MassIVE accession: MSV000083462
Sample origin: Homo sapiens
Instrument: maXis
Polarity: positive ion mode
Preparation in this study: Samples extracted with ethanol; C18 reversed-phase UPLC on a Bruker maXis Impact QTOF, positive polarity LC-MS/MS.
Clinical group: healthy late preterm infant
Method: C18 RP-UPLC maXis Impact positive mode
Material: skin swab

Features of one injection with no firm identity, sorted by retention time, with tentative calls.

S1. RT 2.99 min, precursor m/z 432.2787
133.0856=9999 (C6H13O3+ (*CCOCCOCCO)); 89.0597=7538 (C4H9O2+ (*CCOCCO)); 177.1111=3654 (C8H17O4+ (*CCOCCOCCOCCO)); 415.2528=1838 (C18H39O10+); 249.0645=1123; 221.1372=1071 (C10H21O5+ (*CCOCCOCCOCCOCCO)); 107.0687=673 (C4H11O3+ (*OCCOCCO)); 371.2288=659 (C16H35O9+ (*OCCOCCOCCOCCOCCOCCOCCOCCO)); 134.0887=540; 149.0559=540; 250.1187=521; 87.0445=498 (C4H7O2+); 185.0757=474; 184.0696=403
Interpretation: [M+NH4]+ of C18H38O10, probably Nonaethylene glycol, OCCOCCOCCOCCOCCOCCOCCOCCOCCO. Class: Organooxygen compounds.
Structure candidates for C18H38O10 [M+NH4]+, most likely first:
Nonaethylene glycol, OCCOCCOCCOCCOCCOCCOCCOCCOCCO, p=0.86
not listed, p=0.14

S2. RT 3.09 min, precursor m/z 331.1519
149.0587=9999 (C9H9O2+); 105.0330=2307 (C7H5O+); 163.0752=2219 (C10H11O2+); 137.0579=1481; 150.0627=1074
Interpretation: C19H23O5+; most likely C19H22O5 as [M+H]+. No structure assigned. This scan alone may not settle the call.

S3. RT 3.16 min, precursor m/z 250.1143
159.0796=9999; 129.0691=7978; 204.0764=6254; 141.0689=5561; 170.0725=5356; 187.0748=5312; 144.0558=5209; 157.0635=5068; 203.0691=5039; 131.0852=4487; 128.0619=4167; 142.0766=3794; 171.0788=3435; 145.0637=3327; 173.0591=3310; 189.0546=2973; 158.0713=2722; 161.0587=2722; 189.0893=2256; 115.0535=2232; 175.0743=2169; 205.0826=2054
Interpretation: Ion formula probably C14H17O4+. What was isolated is the M+1 isotope of that ion.

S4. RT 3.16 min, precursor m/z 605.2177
605.2188=9999 (C28H38NaO13+ precursor); 249.1105=1463; 495.1515=532; 250.1142=347; 521.1854=240; 602.2069=236; 365.1383=219; 445.1819=206; 167.0708=206 (C9H11O3+); 291.1195=200; 320.1009=192; 477.1422=172; 251.1180=167; 521.6878=157; 337.1020=122; 496.1571=119; 602.7131=116; 397.1282=112; 590.1932=107; 519.1548=97; 219.0998=92; 293.1353=80
Interpretation: Tentatively COc1cc(C2c3c(cc(OC)c(OC)c3O)CC(CO)C2COC2OC(CO)C(O)C(O)C2O)cc(OC)c1O or a related isomer (C28H38O13, [M+Na]+).
Structure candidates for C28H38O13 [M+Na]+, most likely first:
Lyoniresinol 9'-glucoside, COc1cc(C2c3c(cc(OC)c(O)c3OC)CC(CO)C2COC2OC(CO)C(O)C(O)C2O)cc(OC)c1O, p=0.30
Lyoniresinol 9-glucoside, COc1cc(C2c3c(cc(OC)c(O)c3OC)CC(COC3OC(CO)C(O)C(O)C3O)C2CO)cc(OC)c1O, p=0.13
COc1cc(C2c3c(cc(OC)c(OC)c3O)CC(CO)C2COC2OC(CO)C(O)C(O)C2O)cc(OC)c1O, p=0.08
COc1cc(C2c3cc(OC)c(OC4OC(CO)C(O)C(O)C4O)c(OC)c3CC(CO)C2CO)cc(OC)c1O, p=0.08
not listed, p=0.41

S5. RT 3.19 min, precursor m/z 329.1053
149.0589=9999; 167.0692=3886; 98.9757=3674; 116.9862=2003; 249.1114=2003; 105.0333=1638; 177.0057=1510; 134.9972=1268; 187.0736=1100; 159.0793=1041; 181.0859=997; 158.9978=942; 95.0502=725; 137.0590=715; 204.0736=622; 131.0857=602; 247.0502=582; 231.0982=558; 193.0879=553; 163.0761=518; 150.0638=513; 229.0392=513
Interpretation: Likely calcium adduct ion: CaC18H20NONa+.

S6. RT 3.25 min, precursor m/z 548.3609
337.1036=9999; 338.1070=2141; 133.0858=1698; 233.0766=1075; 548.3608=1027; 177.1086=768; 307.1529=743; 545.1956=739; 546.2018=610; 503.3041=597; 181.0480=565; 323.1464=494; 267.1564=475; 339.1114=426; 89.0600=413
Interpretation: Ion formula probably C24H54NO12+. This scan alone may not settle the call. Some main peaks are unassigned, so the spectrum may be mixed.

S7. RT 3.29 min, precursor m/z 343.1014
181.0484=9999 (C9H9O4+); 140.0455=1468; 163.0752=1308 (C10H11O2+); 105.0337=1078 (C7H5O+); 182.0502=909; 153.0540=631 (C8H9O3+); 171.0643=509 (C8H11O4+); 155.0705=403 (C8H11O3+)
Interpretation: Tentatively COc1cc(C(=O)OCC2OC(O)C(O)C(O)C2O)cc(OC)c1O or a related isomer (C15H20O10, [M+H-H2O]+).
Structure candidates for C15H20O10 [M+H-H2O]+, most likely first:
COc1cc(C(=O)OCC2OC(O)C(O)C(O)C2O)cc(OC)c1O, p=0.42
Benzoic acid + 1O, 2MeO, O-Hex, COc1cc(C(=O)OC2OC(CO)C(O)C(O)C2O)cc(OC)c1O, p=0.08
COc1cc(C(=O)OC2C(O)OC(CO)C(O)C2O)cc(OC)c1O, p=0.03
COc1cc(C(=O)OC2C(O)C(O)OC(CO)C2O)cc(OC)c1O (in silico), p=0.03
not listed, p=0.44

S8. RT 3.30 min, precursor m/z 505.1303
505.1297=9999 (C22H26NaO12+ precursor); 181.0494=3296; 365.0842=722; 291.0339=630; 162.0279=629; 182.0521=442; 341.0547=431 (C14H13O10+); 220.0318=367; 177.1648=355 (C13H21+); 261.1102=299; 307.1510=206; 219.0206=202; 163.0377=191; 293.1407=191 (C16H21O5+); 181.0180=172; 377.0562=170; 292.0428=166; 233.0763=164 (C11H14NaO4+)
Interpretation: Tentatively 4-Hydroxy-2-methoxyphenol 1-O-(6-O-syringoyl)glucoside, COc1cc(O)ccc1OC1OC(COC(=O)c2cc(OC)c(O)c(OC)c2)C(O)C(O)C1O or a related isomer (C22H26O12, [M+Na]+). Class: Tannins.
Structure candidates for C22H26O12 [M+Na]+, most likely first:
COc1cc(OC2OC(COC(=O)c3cc(OC)c(O)c(OC)c3)C(O)C(O)C2O)ccc1O, p=0.24
4-Hydroxy-2-methoxyphenol 1-O-(6-O-syringoyl)glucoside, COc1cc(O)ccc1OC1OC(COC(=O)c2cc(OC)c(O)c(OC)c2)C(O)C(O)C1O, p=0.22
not listed, p=0.54

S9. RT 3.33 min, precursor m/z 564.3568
133.0857=9999 (C6H13O3+ (*CCOCCOCCO)); 89.0601=5336 (C4H9O2+ (*CCOCCO)); 249.1106=4709 (C14H17O4+); 177.1114=3523 (C8H17O4+ (*CCOCCOCCOCCO)); 337.1023=2179 (C9H21O13+); 547.3306=2108 (C24H51O13+); 267.1543=1714; 221.1386=1189 (C10H21O5+ (*CCOCCOCCOCCOCCO)); 323.1474=1115; 131.0704=844 (C6H11O3+); 134.0880=795; 564.3521=781; 548.3354=773; 90.0638=658; 181.0474=632; 365.1348=621; 167.0689=610 (C9H11O3+); 338.1080=610; 250.1138=598; 319.1020=565; 187.0747=543 (C12H11O2+); 87.0456=539 (C4H7O2+)
Interpretation: [M+NH4]+ of C24H50O13, probably dodecaethylene glycol, OCCOCCOCCOCCOCCOCCOCCOCCOCCOCCOCCOCCO. Class: Organooxygen compounds.
Structure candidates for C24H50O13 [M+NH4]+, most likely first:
dodecaethylene glycol, OCCOCCOCCOCCOCCOCCOCCOCCOCCOCCOCCOCCO, p=0.82
not listed, p=0.18

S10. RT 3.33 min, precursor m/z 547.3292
337.1018=9999 (C9H21O13+); 133.0843=4877 (C6H13O3+ (*CCOCCOCCO)); 89.0600=2776 (C4H9O2+ (*CCOCCO)); 338.1040=2341; 267.1558=2223; 233.0752=1647; 177.1115=1551 (C8H17O4+ (*CCOCCOCCOCCO)); 181.0513=1488 (C9H9O4+); 307.1503=1266; 249.1096=1066 (C14H17O4+); 319.1067=762; 285.1283=757; 221.1385=680 (C10H21O5+ (*CCOCCOCCOCCOCCO)); 339.1093=649; 305.1284=526; 245.0692=472; 234.0816=404
Interpretation: [M+H]+ of C24H50O13, probably dodecaethylene glycol, OCCOCCOCCOCCOCCOCCOCCOCCOCCOCCOCCOCCO. Class: Organooxygen compounds.
Structure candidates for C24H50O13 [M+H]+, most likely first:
dodecaethylene glycol, OCCOCCOCCOCCOCCOCCOCCOCCOCCOCCOCCOCCO, p=0.75
not listed, p=0.25

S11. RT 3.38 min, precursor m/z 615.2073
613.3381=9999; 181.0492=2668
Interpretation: Ion formula probably C31H35O13+. This scan alone may not settle the call. Some main peaks are unassigned, so the spectrum may be mixed.

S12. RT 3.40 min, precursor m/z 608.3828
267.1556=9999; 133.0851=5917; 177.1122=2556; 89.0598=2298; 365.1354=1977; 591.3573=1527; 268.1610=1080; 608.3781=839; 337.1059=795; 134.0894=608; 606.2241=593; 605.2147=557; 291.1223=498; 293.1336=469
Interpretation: Composition C26H58NO14+; not identified further. Some main peaks are unassigned, so the spectrum may be mixed.

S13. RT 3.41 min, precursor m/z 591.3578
133.0853=9999 (C6H13O3+ (*CCOCCOCCO)); 89.0599=3479 (C4H9O2+ (*CCOCCO)); 177.1115=2578 (C8H17O4+ (*CCOCCOCCOCCO)); 337.1050=2431; 267.1546=1736; 282.0896=1067; 275.0864=914; 351.1773=901; 301.1316=848 (C14H21O7+); 563.1858=835; 181.0474=809; 349.1675=802; 134.0906=775; 589.1879=729; 299.0853=702; 349.1208=682; 309.1677=656; 277.0984=623; 137.0574=616; 338.1068=610; 221.1369=590 (C10H21O5+ (*CCOCCOCCOCCOCCO)); 307.1542=590 (C17H23O5+)
Interpretation: [M+H]+ of C26H54O14, probably HO-PEG13-OH, OCCOCCOCCOCCOCCOCCOCCOCCOCCOCCOCCOCCOCCO. Class: Organooxygen compounds.
Structure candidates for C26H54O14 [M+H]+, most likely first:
HO-PEG13-OH, OCCOCCOCCOCCOCCOCCOCCOCCOCCOCCOCCOCCOCCO, p=0.74
not listed, p=0.26

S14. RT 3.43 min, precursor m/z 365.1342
137.0591=9999; 365.1327=4336 (C20H22NaO5+ precursor); 163.0746=1852; 138.0608=1095; 133.0648=1085 (C9H9O+); 151.0377=972; 122.0362=803; 135.0763=751; 131.0475=699; 203.1041=458 (C11H16NaO2+); 175.0790=447; 188.0843=427; 215.0223=417; 347.1797=417; 195.0444=401 (C13H7O2+)
Interpretation: Tentatively Di(propylene glycol) dibenzoate, CC(COCC(C)OC(=O)c1ccccc1)OC(=O)c1ccccc1 or a related isomer (C20H22O5, [M+Na]+). This scan alone may not settle the call.
Structure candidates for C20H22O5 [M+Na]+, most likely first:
Di(propylene glycol) dibenzoate, CC(COCC(C)OC(=O)c1ccccc1)OC(=O)c1ccccc1, p=0.10
3-(3-benzoyloxypropoxy)propyl benzoate, O=C(OCCCOCCCOC(=O)c1ccccc1)c1ccccc1, p=0.05
2-(2-benzoyloxypropoxy)propyl benzoate, CC(COC(=O)c1ccccc1)OCC(C)OC(=O)c1ccccc1, p=0.04
[2-(benzoyloxymethyl)-2-(hydroxymethyl)butyl] benzoate, CCC(CO)(COC(=O)c1ccccc1)COC(=O)c1ccccc1, p=0.03
not listed, p=0.78

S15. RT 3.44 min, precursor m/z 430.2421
216.1222=9999 (C10H18NO4+); 159.0639=2346 (C7H11O4+ (*CCOC(=O)CCC(=O)OC)); 217.1228=1293; 430.2417=1140 (C21H36NO8+ precursor); 123.1168=1056 (C9H15+); 115.0387=998 (C5H7O3+ (*C(=O)CCC(=O)OC)); 99.0435=714 (C5H7O2+); 242.1365=643 (C12H20NO4+); 102.0922=545 (C5H12NO+); 245.0654=426 (C10H13O7+); 427.2661=424; 263.0788=411 (C10H15O8+)
Interpretation: [M+H]+ of C21H35NO8, probably COC(=O)CCC(=O)OCCN1C(C)(C)CC(OC(=O)CCC(=O)OC)CC1(C)C. Class: Carboxylic acids and derivatives.
Structure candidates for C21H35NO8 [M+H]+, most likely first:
COC(=O)CCC(=O)OCCN1C(C)(C)CC(OC(=O)CCC(=O)OC)CC1(C)C, p=0.78
not listed, p=0.22
